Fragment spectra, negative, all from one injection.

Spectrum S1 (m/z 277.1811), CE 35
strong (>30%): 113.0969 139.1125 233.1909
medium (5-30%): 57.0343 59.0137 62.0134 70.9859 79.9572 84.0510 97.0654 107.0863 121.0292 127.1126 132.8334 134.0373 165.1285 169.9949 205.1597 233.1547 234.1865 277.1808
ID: A weak lead: FA 17:4;O, C17H26O3, [M-H]-. Confidence 0.59. Observed at 10.1 min.
Peak assignments: m/z 57.0343 C3H5O- | m/z 59.0137 C2H3O2- | m/z 97.0654 C6H9O- | m/z 107.0863 C8H11- | m/z 113.0969 C7H13O- | m/z 121.0292 C7H5O2- | m/z 127.1126 C8H15O- | m/z 134.0373 C8H6O2-• | m/z 139.1125 C9H15O- | m/z 165.1285 C11H17O- | m/z 205.1597 C14H21O- | m/z 233.1547 C15H21O2- | m/z 233.1909 C16H25O- | m/z 277.1808 C17H25O3- precursor

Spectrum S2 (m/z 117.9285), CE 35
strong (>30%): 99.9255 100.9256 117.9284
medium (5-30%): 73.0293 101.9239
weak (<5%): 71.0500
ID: Likely inorganic or metal-containing ion. Confidence 0.80. Observed at 10.1 min.

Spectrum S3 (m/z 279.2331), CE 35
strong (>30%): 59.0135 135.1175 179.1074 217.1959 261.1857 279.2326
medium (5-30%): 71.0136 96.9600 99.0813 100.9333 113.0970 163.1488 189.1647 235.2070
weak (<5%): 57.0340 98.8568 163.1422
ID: A weak lead: FA 18:2, C18H32O2, [M-H]-. Confidence 0.50. The spectrum may be mixed. Observed at 10.1 min.
Peak assignments: m/z 57.0340 C3H5O- | m/z 59.0135 C2H3O2- | m/z 71.0136 C3H3O2- | m/z 99.0813 C6H11O- | m/z 113.0970 C7H13O- | m/z 135.1175 C10H15- | m/z 163.1488 C12H19- | m/z 179.1074 C11H15O2- | m/z 189.1647 C14H21- | m/z 217.1959 C16H25- | m/z 235.2070 C16H27O- | m/z 279.2326 C18H31O2- precursor

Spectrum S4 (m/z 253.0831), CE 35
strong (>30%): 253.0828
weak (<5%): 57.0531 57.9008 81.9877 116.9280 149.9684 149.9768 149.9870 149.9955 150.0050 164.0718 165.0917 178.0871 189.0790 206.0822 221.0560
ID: Ion formula C11H13N2O5-; adduct and structure open. This scan alone may not settle the call. Observed at 10.1 min.

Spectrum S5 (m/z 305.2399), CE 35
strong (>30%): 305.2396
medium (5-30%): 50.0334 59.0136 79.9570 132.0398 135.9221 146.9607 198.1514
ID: Best ion formula, uncertain: C20H31O2-. What was isolated is the M+2 isotope of that ion. Observed at 10.1 min.

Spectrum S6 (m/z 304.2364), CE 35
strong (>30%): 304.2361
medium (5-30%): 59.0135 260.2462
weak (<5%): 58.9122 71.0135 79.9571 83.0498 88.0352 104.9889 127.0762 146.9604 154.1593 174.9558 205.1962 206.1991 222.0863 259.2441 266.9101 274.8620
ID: Ion formula C20H31O2-; adduct and structure open. What was isolated is the M+1 isotope of that ion. Observed at 10.1 min.

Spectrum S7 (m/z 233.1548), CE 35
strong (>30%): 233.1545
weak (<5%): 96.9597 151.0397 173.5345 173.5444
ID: Best ion formula, uncertain: C15H21O2-. Observed at 10.1 min.

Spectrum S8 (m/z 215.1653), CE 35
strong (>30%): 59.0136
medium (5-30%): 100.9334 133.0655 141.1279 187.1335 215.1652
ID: Likely 3-hydroxylauric acid, CCCCCCCCCC(O)CC(=O)O or a close isomer (C12H24O3, [M-H]-). Confidence 0.79. Observed at 10.1 min.
Peak assignments: m/z 59.0136 C2H3O2- | m/z 141.1279 C9H17O- | m/z 187.1335 C10H19O3- | m/z 215.1652 C12H23O3- precursor
Possible structures for C12H24O3 [M-H]- (probability): 3-hydroxylauric acid, CCCCCCCCCC(O)CC(=O)O, p=0.79 | not listed, p=0.21

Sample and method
Sample origin: Homo sapiens
Instrument: Thermo Fusion Tribrid Orbitrap
Study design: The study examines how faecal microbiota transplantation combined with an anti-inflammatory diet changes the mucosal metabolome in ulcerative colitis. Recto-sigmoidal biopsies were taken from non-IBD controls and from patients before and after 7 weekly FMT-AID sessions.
Treatment: before FMT-AID
Clinical group: ulcerative colitis
Material: colon biopsy
Run details: factor: Pre-FMT; chromatography: Reversed phase; ACQUITY UPLC CSH C18 (100 x 1 mm, 1.7 um)
Study: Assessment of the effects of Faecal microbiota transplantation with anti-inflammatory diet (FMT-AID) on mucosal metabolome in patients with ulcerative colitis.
